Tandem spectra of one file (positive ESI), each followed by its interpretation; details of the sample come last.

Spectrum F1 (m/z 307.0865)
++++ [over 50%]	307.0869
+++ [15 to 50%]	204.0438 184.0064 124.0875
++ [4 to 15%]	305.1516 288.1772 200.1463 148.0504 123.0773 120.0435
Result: C13H15N4O3S+; most likely C13H14N4O3S as [M+H]+. No structure assigned. A better scan would help confirm this. Eluted at 169 s.
Ranked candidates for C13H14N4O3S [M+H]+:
- 0.11 Cc1cc(C)nc(NS(=O)(=O)c2ccc(NC=O)cc2)n1
- 0.07 C=Nc1ccc(S(=O)(=O)Nc2nc(C)cc(C)n2)cc1O (in silico)
- 0.05 CC(=O)Nc1ccc(S(=O)(=O)Nc2nccc(C)n2)cc1
- 0.05 formylsulfamethin, Cc1cc(NS(=O)(=O)c2ccc(NC=O)cc2)nc(C)n1
- 0.03 C=Nc1ccc(S(=O)(=O)Nc2nc(C)cc(C)n2)c(O)c1 (in silico)
- 0.69 something else

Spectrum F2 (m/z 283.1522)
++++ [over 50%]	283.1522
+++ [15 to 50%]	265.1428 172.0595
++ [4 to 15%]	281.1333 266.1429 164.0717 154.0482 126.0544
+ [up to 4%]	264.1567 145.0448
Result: Unknown. Eluted at 169 s.

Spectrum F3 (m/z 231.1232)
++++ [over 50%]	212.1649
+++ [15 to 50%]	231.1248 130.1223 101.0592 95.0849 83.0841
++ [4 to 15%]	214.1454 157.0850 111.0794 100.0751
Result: Ion formula probably C11H19O5+. A better scan would help confirm this. Eluted at 169 s.

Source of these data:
Species: Homo sapiens
Mass spectrometer: maXis
Preparation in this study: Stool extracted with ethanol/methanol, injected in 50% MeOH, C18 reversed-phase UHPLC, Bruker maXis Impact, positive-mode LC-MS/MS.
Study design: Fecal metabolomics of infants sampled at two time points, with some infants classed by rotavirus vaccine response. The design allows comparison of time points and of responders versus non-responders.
Material: stool
Extract: ethanol extraction
Recent antibiotic use: <1 month
Title: CMI - UVA Fecal Metabolomics 10.11.2018
